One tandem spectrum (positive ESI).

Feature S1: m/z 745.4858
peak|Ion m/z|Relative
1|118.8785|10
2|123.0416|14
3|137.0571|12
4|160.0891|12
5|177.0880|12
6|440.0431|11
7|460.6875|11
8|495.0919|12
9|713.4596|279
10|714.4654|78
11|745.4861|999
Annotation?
Tentative composition C41H70NaO10+. Confidence 0.54. Elutes at 579 s.
Ranked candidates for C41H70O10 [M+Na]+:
12% Nigericin, (28S)-, COC1CC(CC2CCC(C)C(C(C)C(C)=O)O2)OC2(OC(C)(C3CCC(C)(C4OC(C5OC(O)(CO)C(C)CC5C)CC4C)O3)CC2C)C1C
88% not listed
Peak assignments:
m/z 123.0416 C5H8NaO2+
m/z 137.0571 C6H10NaO2+
m/z 177.0880 C9H14NaO2+
m/z 713.4596 C40H66NaO9+
m/z 745.4861 C41H70NaO10+ (precursor)

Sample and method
Organism or sample type: Streptomyces sp.
Acquired on: Q Exactive
Preparation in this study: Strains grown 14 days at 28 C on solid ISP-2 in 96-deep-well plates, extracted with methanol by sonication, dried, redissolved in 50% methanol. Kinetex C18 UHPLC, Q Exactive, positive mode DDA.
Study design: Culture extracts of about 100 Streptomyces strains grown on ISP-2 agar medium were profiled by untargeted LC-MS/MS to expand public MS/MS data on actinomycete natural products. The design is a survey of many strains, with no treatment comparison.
This injection: material: culture extract; extract: methanol; time: 14 days; method: C18 reversed phase, positive mode DDA, Q Exactive; medium: ISP-2 agar
Title: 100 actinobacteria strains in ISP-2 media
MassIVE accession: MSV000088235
